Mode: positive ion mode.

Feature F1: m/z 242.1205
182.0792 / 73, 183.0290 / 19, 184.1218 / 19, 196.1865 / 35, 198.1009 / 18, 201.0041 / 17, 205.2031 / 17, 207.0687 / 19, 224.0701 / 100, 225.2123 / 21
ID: Ion formula probably C12H20NO2S+. This scan alone may not settle the call. Some main peaks are unassigned, so the spectrum may be mixed. Observed at 13.7 min.

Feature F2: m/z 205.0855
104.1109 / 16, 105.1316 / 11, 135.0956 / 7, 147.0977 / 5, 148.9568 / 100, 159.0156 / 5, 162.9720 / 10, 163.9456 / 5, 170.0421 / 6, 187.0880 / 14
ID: Ion formula probably C12H13O3+. This scan alone may not settle the call. Some main peaks are unassigned, so the spectrum may be mixed. Observed at 12.5 min.

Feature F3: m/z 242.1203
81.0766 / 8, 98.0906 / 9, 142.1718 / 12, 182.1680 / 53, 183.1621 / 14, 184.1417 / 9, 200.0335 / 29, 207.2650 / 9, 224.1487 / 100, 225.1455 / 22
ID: Ion formula probably C12H20NO2S+. This scan alone may not settle the call. Some main peaks are unassigned, so the spectrum may be mixed. Observed at 13.0 min.

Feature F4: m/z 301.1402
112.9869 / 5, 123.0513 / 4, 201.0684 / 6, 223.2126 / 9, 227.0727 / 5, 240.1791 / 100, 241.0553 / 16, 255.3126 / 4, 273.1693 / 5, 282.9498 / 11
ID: Ion formula probably C16H22NaO4+. This scan alone may not settle the call. Observed at 11.5 min.

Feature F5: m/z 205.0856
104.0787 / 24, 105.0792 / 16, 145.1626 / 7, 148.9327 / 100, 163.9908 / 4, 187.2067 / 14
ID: Ion formula probably C12H13O3+. This scan alone may not settle the call. Some main peaks are unassigned, so the spectrum may be mixed. Observed at 13.2 min.

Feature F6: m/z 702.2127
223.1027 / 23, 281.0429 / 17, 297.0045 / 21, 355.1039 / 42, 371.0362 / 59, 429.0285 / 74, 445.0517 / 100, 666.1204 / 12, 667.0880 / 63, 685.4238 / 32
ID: Reads as siloxane background ion. This scan alone may not settle the call. Observed at 11.9 min.

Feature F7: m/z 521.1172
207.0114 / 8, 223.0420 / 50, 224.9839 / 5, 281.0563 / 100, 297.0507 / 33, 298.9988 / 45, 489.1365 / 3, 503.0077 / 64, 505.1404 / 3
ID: Reads as siloxane background ion. This scan alone may not settle the call. Observed at 12.2 min.

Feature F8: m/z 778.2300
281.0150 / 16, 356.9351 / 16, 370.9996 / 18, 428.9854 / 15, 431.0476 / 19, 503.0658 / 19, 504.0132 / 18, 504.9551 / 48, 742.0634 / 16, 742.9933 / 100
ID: Reads as siloxane background ion. This scan alone may not settle the call. Observed at 13.8 min.

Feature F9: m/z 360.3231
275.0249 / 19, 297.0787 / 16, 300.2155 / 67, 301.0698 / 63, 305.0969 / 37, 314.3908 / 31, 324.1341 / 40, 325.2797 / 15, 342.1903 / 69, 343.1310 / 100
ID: Ion formula C22H43NNaO+; adduct and structure open. Another ion of the same compound would help confirm this. Some main peaks are unassigned, so the spectrum may be mixed. Observed at 14.0 min.

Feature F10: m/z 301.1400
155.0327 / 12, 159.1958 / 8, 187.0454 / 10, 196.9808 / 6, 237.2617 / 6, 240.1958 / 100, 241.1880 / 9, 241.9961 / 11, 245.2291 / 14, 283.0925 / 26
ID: Ion formula C16H22NaO4+; adduct and structure open. Another ion of the same compound would help confirm this. Observed at 13.9 min.

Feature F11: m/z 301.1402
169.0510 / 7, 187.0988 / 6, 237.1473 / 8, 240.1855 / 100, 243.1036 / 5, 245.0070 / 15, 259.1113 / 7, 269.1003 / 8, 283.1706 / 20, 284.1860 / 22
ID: Ion formula C16H22NaO4+; adduct and structure open. Another ion of the same compound would help confirm this. Observed at 11.2 min.

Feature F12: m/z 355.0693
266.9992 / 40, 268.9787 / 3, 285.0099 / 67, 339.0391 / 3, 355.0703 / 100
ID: Reads as siloxane background ion. Observed at 13.6 min.

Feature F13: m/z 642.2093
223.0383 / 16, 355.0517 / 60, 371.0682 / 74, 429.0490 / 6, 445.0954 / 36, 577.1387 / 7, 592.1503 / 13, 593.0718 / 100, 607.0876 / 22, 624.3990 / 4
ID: Reads as siloxane background ion. This scan alone may not settle the call. Observed at 13.0 min.

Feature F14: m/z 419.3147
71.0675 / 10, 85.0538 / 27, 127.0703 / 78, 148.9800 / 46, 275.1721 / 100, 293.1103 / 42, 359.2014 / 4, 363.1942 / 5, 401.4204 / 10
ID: Ion formula C26H43O4+; adduct and structure open. This scan alone may not settle the call. Some main peaks are unassigned, so the spectrum may be mixed. Observed at 14.0 min.

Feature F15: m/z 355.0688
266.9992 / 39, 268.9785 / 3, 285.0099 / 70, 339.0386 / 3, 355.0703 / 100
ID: Reads as siloxane background ion. Observed at 13.1 min.

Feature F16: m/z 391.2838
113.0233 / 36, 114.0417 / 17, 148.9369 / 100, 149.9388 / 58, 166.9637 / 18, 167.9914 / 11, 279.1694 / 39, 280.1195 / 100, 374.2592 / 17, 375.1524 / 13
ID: Ion formula probably C24H39O4+. This scan alone may not settle the call. Some main peaks are unassigned, so the spectrum may be mixed. Observed at 13.3 min.

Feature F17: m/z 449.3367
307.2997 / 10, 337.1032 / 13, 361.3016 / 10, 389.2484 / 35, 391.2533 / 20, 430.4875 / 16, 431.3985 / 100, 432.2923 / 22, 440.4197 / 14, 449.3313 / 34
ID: Ion formula probably C26H45N2O4+. This scan alone may not settle the call. Some main peaks are unassigned, so the spectrum may be mixed. Observed at 11.5 min.

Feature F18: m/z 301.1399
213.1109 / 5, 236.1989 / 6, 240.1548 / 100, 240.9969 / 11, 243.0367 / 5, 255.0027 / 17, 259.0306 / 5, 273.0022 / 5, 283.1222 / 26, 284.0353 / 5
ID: Ion formula probably C16H22NaO4+. This scan alone may not settle the call. Observed at 12.3 min.

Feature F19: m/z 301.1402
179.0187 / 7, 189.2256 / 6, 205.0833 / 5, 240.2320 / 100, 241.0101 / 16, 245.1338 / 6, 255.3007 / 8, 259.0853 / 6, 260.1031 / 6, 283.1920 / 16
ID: Ion formula probably C16H22NaO4+. This scan alone may not settle the call. Observed at 12.9 min.

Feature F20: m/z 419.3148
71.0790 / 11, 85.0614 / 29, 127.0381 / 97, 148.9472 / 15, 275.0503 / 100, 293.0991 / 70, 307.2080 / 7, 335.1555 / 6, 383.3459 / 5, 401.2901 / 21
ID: Ion formula probably C26H43O4+. Some main peaks are unassigned, so the spectrum may be mixed. Observed at 13.3 min.

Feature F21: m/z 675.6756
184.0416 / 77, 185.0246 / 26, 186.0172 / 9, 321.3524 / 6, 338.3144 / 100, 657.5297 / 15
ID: Ion formula C44H87N2O2+; adduct and structure open. This scan alone may not settle the call. Some main peaks are unassigned, so the spectrum may be mixed. Observed at 13.8 min.

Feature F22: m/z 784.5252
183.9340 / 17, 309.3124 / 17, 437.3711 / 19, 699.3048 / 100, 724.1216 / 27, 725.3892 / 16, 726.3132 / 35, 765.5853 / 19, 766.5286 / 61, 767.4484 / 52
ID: Ion formula probably C48H70N3O6+. Another ion of the same compound would help confirm this. Some main peaks are unassigned, so the spectrum may be mixed. Observed at 14.2 min.

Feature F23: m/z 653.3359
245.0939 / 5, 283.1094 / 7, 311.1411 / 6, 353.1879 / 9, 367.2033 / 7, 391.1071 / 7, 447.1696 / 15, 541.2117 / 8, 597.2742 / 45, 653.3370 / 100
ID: Neutral losses: C4H8 to 597.2742. Ranked ion formulas (unconfirmed): C34H55O8P2+ 0.22. Observed at 11.8 min.

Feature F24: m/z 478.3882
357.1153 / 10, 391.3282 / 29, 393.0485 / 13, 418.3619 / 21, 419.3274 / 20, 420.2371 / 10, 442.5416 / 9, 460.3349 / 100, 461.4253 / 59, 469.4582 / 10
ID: Ion formula probably C29H52NO4+. Some main peaks are unassigned, so the spectrum may be mixed. Observed at 11.5 min.

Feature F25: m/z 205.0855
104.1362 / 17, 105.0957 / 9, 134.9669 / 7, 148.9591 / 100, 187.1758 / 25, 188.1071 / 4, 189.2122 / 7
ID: Ion formula C12H13O3+; adduct and structure open. This scan alone may not settle the call. Some main peaks are unassigned, so the spectrum may be mixed. Observed at 13.9 min.

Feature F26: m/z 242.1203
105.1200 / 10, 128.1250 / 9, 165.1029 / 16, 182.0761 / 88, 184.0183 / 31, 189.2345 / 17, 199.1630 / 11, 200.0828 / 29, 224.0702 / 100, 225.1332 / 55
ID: Ion formula probably C12H20NO2S+. This scan alone may not settle the call. Some main peaks are unassigned, so the spectrum may be mixed. Observed at 12.6 min.

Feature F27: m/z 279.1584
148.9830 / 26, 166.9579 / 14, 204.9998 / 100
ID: Ion formula probably C16H23O4+. Some main peaks are unassigned, so the spectrum may be mixed. Observed at 11.7 min.

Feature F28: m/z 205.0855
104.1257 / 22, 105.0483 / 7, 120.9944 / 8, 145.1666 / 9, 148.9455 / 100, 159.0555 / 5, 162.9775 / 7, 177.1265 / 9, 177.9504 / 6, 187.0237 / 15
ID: Ion formula probably C12H13O3+. This scan alone may not settle the call. Some main peaks are unassigned, so the spectrum may be mixed. Observed at 11.8 min.

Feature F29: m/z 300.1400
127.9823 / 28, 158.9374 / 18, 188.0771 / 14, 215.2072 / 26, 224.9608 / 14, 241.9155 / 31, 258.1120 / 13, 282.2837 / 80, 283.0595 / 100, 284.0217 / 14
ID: Ion formula probably C10H18N7O4+. This scan alone may not settle the call. Observed at 11.8 min.

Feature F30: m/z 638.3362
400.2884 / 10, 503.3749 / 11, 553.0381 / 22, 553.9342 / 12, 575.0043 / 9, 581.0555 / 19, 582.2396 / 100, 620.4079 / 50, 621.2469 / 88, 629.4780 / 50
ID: Ion formula probably C33H54NO7P2+. Another ion of the same compound would help confirm this. Some main peaks are unassigned, so the spectrum may be mixed. Observed at 12.3 min.

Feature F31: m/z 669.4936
146.9818 / 14 (C2H5NaO4P+), 464.4461 / 3, 486.4278 / 100 (C30H57NNaO2+), 610.4208 / 50 (C32H62NNaO6P+ (loss of C3H9N)), 669.5026 / 4
ID: Tentatively the lipid SM 30:1;O2 (C35H71N2O6P, [M+Na]+). Observed at 13.5 min.

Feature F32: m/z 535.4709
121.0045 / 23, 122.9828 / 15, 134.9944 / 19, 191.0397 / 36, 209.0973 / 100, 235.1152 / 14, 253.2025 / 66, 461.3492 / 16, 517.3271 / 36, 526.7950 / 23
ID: Ion formula C34H63O4+; adduct and structure open. This scan alone may not settle the call. Some main peaks are unassigned, so the spectrum may be mixed. Observed at 13.8 min.

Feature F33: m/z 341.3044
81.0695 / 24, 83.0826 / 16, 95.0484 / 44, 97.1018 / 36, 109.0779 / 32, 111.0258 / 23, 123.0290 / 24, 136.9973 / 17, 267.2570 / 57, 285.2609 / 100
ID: Ion formula probably C21H41O3+. Some main peaks are unassigned, so the spectrum may be mixed. Observed at 11.7 min.

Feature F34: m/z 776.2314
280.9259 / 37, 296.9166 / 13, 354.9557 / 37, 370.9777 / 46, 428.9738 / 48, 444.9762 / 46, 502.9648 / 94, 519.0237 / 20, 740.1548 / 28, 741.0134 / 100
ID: Reads as siloxane background ion. This scan alone may not settle the call. Observed at 13.7 min.

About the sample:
Sample origin: Homo sapiens
Mass spectrometer: LTQ Velos ETD
Run details: method: LC-MS/MS lipidomics, positive mode; material: blood plasma; clinical group: undiagnosed disease network participant (proband or relative)
Project: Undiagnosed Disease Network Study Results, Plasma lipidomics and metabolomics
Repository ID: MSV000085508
